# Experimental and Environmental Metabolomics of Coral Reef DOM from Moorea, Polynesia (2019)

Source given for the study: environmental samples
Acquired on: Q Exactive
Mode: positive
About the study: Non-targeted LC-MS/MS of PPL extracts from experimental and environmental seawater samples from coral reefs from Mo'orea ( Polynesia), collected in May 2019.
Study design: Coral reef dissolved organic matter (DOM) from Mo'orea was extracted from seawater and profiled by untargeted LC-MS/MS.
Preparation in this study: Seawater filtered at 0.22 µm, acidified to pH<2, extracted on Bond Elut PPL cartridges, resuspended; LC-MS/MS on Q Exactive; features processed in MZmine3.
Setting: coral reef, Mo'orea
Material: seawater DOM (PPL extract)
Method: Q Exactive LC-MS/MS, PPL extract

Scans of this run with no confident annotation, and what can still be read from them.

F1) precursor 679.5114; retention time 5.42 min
100.112:349[C6H14N+] 182.154:116[C11H20NO+] 209.165:392[C12H21N2O+] 210.149:422[C12H20NO2+] 226.191:75[C12H24N3O+] 326.280:87[C18H36N3O2+] 336.228:99[C18H30N3O3+] 452.359:64[C24H46N5O3+] 661.501:156[C36H65N6O5+] 679.512:999[precursor]
[M+H]+ of C36H66N6O6; a weak lead is O=C1CCCCC(=O)NCCCCCCNC(=O)CCCCC(=O)NCCCCCCNC(=O)CCCCC(=O)NCCCCCCN1 or something close to it. Likely class: Lactams. (p = 0.51).
Possible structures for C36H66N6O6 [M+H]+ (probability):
O=C1CCCCC(=O)NCCCCCCNC(=O)CCCCC(=O)NCCCCCCNC(=O)CCCCC(=O)NCCCCCCN1: 35%
none of these: 65%

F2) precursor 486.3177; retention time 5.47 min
100.076:621[C5H10NO+] 100.112:240[C6H14N+] 114.091:830[C6H12NO+] 182.154:255[C11H20NO+] 196.133:460[C11H18NO2+] 210.149:999[C12H20NO2+] 228.160:260[C12H22NO3+] 337.212:235[C18H29N2O4+] 454.292:260[C23H40N3O6+] 486.319:543[precursor]
[M+H]+ of C24H43N3O7; a weak lead is O=C(O)CCCCCNC(=O)CCCCCNC(=O)CCCCCNC(=O)CCCCC(=O)O or something close to it. (p = 0.51)

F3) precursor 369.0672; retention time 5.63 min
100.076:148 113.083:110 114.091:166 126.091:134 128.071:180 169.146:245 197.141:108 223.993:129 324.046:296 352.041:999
Candidate ion formulas, none certain: C16H18ClN2O4S+, score 0.61; C17H18KN2O3S+, score 0.11. The first would be C16H17ClN2O4S as [M+H]+. Assuming C16H18ClN2O4S+: peaks explained: 352.041 C16H15ClNO4S+, 324.046 C15H15ClNO3S+, 223.993 C10H7ClNOS+, 128.071 C6H10NO2+, 126.091 C7H12NO+, 114.091 C6H12NO+, 100.076 C5H10NO+. Precursor loses NH3 to 352.041, CH3NO to 324.046.

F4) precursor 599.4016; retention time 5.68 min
100.076:228[C5H10NO+] 100.112:241[C6H14N+] 114.091:353[C6H12NO+] 182.154:250[C11H20NO+] 196.133:414[C11H18NO2+] 210.149:999[C12H20NO2+] 228.160:270[C12H22NO3+] 358.270:203[C18H36N3O4+] 581.391:196[C30H53N4O7+] 599.402:592[precursor]
[M+H]+ of C30H54N4O8; a weak lead is O=C(O)CCCCCNC(=O)CCCCCNC(=O)CCCCCNC(=O)CCCCCNC(=O)CCCCC(=O)O or something close to it. Likely class: Fatty Acyls. (p = 0.52).
Possible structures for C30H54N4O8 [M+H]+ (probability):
O=C(O)CCCCCNC(=O)CCCCCNC(=O)CCCCCNC(=O)CCCCCNC(=O)CCCCC(=O)O: 12%
none of these: 88%

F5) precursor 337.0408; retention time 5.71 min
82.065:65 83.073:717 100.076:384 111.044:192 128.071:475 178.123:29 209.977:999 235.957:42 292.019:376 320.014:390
Candidate ion formulas, none certain: C8H15N2NaO9P+, score 0.57; C15H14ClN2O3S+, score 0.36. The first would be C8H15N2O9P as [M+Na]+. Assuming C8H15N2NaO9P+: assigned ions: 320.014 C8H12NNaO9P+, 292.019 C7H12NNaO8P+, 235.957 C3H4NNaO8P+, 209.977 C2H6NNaO7P+, 128.071 C6H10NO2+, 111.044 C6H7O2+, 100.076 C5H10NO+, 82.065 C5H8N+. Precursor loses NH3 to 320.014, CH3NO to 292.019.

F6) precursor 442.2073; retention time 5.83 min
100.112:402 170.154:581[C10H20NO+] 198.149:999[C11H20NO2+] 199.152:724 210.149:893[C12H20NO2+] 211.152:859 361.165:396[C20H25O6+] 389.160:431[C21H25O7+] 407.171:543[C21H27O8+] 425.320:446
Ion formula C21H32NO9+; adduct and structure open. A better scan would help confirm this. (p = 0.97)

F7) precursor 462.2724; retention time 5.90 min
100.112:210[C6H14N+] 182.154:246[C11H20NO+] 190.099:481[C10H17KN+] 210.149:999[C12H20NO2+] 218.094:798[C11H17KNO+] 228.160:215[C12H22NO3+] 245.186:205[C12H25N2O3+] 337.212:248[C18H29N2O4+] 444.263:375[C23H39KN3O3+] 462.273:408[precursor]
Tentative composition C23H41KN3O4+. Another ion of the same compound would help confirm this. (p = 0.84)

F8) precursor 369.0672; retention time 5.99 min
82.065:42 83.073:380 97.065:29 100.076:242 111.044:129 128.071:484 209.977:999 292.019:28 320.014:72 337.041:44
Candidate ion formulas, none certain: C16H18ClN2O4S+, score 0.49. By mass alone: 128.071 C6H10NO2+, 111.044 C6H7O2+, 100.076 C5H10NO+.

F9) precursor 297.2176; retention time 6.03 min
85.065:46[C5H9O+] 88.112:77[C5H14N+] 100.076:116[C5H10NO+] 135.117:49[C10H15+] 170.154:546[C10H20NO+] 182.118:367[C10H16NO2+] 198.149:999[C11H20NO2+] 210.113:511[C11H16NO3+] 280.191:38 297.218:209[precursor]
Tentative composition C16H29N2O3+. (p = 0.75)

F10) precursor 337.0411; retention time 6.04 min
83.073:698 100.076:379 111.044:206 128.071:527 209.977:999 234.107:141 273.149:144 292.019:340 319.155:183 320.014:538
Candidate ion formulas, none certain: C15H14ClN2O3S+, score 0.64; C8H15N2NaO9P+, score 0.12. The first would be C15H13ClN2O3S as [M+H]+. Assuming C15H14ClN2O3S+: fragment formulas: 320.014 C15H11ClNO3S+, 292.019 C14H11ClNO2S+, 209.977 C9H5ClNOS+, 128.071 C6H10NO2+, 111.044 C6H7O2+, 100.076 C5H10NO+. Precursor loses NH3 to 320.014, CH3NO to 292.019.

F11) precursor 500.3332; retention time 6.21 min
100.076:676[C5H10NO+] 100.112:208[C6H14N+] 115.075:420[C6H11O2+] 182.154:248[C11H20NO+] 192.102:360[C11H14NO2+] 210.149:999[C12H20NO2+] 242.139:252[C12H20NO4+] 259.202:186[C13H27N2O3+] 369.239:188[C19H33N2O5+] 500.334:489[precursor]
C25H46N3O7+; most likely C25H45N3O7 as [M+H]+. No structure assigned. (p = 0.88)

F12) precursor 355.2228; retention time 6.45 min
86.060:111[C4H8NO+] 114.055:699[C5H8NO2+] 126.055:108[C6H8NO2+] 170.154:175[C10H20NO+] 196.133:999[C11H18NO2+] 198.149:309[C11H20NO2+] 213.160:240[C11H21N2O2+] 295.202:143[C16H27N2O3+] 323.197:570[C17H27N2O4+] 355.222:160[precursor]
C18H31N2O5+; most likely C18H30N2O5 as [M+H]+. No structure assigned. (p = 0.77)

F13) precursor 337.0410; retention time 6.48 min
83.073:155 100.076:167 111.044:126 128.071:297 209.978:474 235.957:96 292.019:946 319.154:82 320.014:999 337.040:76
Candidate ion formulas, none certain: C15H14ClN2O3S+, score 0.61; C8H15N2NaO9P+, score 0.35. The first would be C15H13ClN2O3S as [M+H]+. Assuming C15H14ClN2O3S+: peaks explained: 320.014 C15H11ClNO3S+, 292.019 C14H11ClNO2S+, 209.978 C9H5ClNOS+, 128.071 C6H10NO2+, 111.044 C6H7O2+, 100.076 C5H10NO+. Precursor loses NH3 to 320.014, CH3NO to 292.019.

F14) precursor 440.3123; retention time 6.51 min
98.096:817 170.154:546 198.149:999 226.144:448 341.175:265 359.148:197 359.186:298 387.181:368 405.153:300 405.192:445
By mass alone: 170.154 C10H20NO+, 98.096 C6H12N+.

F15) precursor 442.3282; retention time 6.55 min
100.112:192[C6H14N+] 170.154:579[C10H20NO+] 182.154:238[C11H20NO+] 198.149:999[C11H20NO2+] 210.149:941[C12H20NO2+] 228.160:202[C12H22NO3+] 337.212:214 407.171:186 424.318:363[C23H42N3O4+] 442.331:437[precursor]
C23H44N3O5+; most likely C23H43N3O5 as [M+H]+. No structure assigned. (p = 0.90)

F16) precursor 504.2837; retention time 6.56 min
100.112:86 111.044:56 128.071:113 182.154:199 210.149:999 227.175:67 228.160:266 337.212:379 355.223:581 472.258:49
By mass alone: 128.071 C6H10NO2+, 111.044 C6H7O2+, 100.112 C6H14N+.

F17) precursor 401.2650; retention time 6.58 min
96.081:551[C6H10N+] 114.091:999[C6H12NO+] 129.091:484[C7H13O2+] 146.118:100[C7H16NO2+] 178.123:142[C11H16NO+] 206.118:486[C12H16NO2+] 224.128:732[C12H18NO3+] 228.160:203[C12H22NO3+] 256.154:805[C13H22NO4+] 401.265:511[precursor]
Tentatively COC(=O)CCCCCNC(=O)CCCCC(=O)NCCCCCC(=O)OC (C20H36N2O6, [M+H]+). Likely class: Fatty Acyls. (p = 0.63).
Possible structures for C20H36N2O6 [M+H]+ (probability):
COC(=O)CCCCCNC(=O)CCCCC(=O)NCCCCCC(=O)OC: 63%
none of these: 37%

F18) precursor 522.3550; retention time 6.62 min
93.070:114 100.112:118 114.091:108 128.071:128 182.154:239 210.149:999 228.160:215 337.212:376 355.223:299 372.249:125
By mass alone: 128.071 C6H10NO2+, 114.091 C6H12NO+, 100.112 C6H14N+, 93.070 C7H9+.

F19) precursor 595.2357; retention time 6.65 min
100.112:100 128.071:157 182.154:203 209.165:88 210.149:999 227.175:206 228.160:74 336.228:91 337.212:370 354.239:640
By mass alone: 128.071 C6H10NO2+, 100.112 C6H14N+.

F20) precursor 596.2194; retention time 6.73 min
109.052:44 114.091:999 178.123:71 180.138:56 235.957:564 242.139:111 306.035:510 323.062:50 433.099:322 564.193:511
Precursor loses CH4O to 564.193. By mass alone: 114.091 C6H12NO+.

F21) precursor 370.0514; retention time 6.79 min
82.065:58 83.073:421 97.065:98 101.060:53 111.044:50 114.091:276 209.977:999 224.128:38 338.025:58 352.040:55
Reads as metal adduct ion. (p = 0.50)

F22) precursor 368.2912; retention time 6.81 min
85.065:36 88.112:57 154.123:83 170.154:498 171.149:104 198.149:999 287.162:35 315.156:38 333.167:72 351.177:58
Candidate ion formulas, none certain: C20H38N3O3+, score 0.12. By mass alone: 171.149 C9H19N2O+, 170.154 C10H20NO+, 154.123 C9H16NO+, 88.112 C5H14N+.

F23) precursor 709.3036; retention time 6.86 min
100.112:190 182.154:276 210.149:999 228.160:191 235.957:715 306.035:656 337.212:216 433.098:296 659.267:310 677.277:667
Precursor loses CH4O to 677.277. By mass alone: 100.112 C6H14N+.

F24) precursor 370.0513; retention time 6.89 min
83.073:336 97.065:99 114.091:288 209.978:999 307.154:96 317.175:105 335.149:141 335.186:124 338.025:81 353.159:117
Reads as metal adduct ion. (p = 0.50)

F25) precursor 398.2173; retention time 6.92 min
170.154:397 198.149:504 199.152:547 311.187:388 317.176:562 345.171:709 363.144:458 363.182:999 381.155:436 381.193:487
Ion formula C20H32NO7+; adduct and structure open.

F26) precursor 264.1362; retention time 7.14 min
85.065:32 105.047:43[C5H10Cl+] 111.044:97[C6H7O2+] 115.075:38 122.073:188[C5H13ClN+] 143.070:31 186.104:26 204.115:804[C10H19ClNO+] 232.110:999[C11H19ClNO2+] 264.136:84[precursor]
Tentative composition C12H23ClNO3+. (p = 0.60)

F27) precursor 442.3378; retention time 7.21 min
89.060:317[C4H9O2+] 99.044:632[C5H7O2+] 99.080:108[C6H11O+] 115.075:131[C6H11O2+] 117.091:999[C6H13O2+] 133.086:192[C6H13O3+] 175.133:410[C9H19O3+] 198.149:132[C11H20NO2+] 233.175:161[C12H25O4+] 425.310:105[C21H45O8+]
[M+NH4]+ of C21H44O8; a weak lead is PPG (7), CC(O)COC(C)COC(C)COC(C)COC(C)COC(C)COC(C)CO or something close to it. (p = 0.55)

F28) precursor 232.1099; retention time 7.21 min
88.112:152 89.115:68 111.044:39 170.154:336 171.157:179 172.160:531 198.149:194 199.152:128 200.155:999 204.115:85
Tentative composition C11H19ClNO2+. A better scan would help confirm this. Much of the strong signal is not assigned to this ion.

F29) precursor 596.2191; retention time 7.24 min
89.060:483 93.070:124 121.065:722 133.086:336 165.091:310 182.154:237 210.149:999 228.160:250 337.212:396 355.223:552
By mass alone: 165.091 C10H13O2+, 133.086 C6H13O3+, 121.065 C8H9O+, 93.070 C7H9+, 89.060 C4H9O2+. Possible markers: 133.086 (polyethylene glycol unit), 89.060 (polyethylene glycol unit).

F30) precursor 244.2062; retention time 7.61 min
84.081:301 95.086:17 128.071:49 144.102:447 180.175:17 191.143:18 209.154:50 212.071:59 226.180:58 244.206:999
By mass alone: 84.081 C5H10N+. Possible markers: 84.081 (lysine or pipecolate immonium).

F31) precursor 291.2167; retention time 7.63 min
81.070:675[C6H9+] 85.065:634[C5H9O+] 99.080:622[C6H11O+] 101.060:911[C5H9O2+] 115.075:716[C6H11O2+] 157.122:965[C9H17O2+] 173.081:652 245.154:789 273.149:999 273.185:944
Tentative composition C15H31O5+. A better scan would help confirm this. (p = 0.74)

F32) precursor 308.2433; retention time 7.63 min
99.080:207[C6H11O+] 101.060:999[C5H9O2+] 115.075:263[C6H11O2+] 117.091:364[C6H13O2+] 157.122:419[C9H17O2+] 163.133:209[C8H19O3+] 173.081:452 273.149:158 291.159:226 291.217:280[C15H31O5+]
C15H34NO5+; most likely C15H30O5 as [M+NH4]+. No structure assigned. (p = 0.87)

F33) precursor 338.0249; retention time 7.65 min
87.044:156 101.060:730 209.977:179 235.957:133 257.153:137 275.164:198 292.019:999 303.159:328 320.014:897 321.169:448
Candidate ion formulas, none certain: C15H13ClNO4S+, score 0.46. Precursor loses H2O to 320.014, CH2O2 to 292.019. By mass alone: 101.060 C5H9O2+, 87.044 C4H7O2+.

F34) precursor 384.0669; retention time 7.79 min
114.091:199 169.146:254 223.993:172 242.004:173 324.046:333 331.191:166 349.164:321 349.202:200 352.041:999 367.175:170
Precursor loses CH4O to 352.041, C2H4O2 to 324.046. By mass alone: 114.091 C6H12NO+.
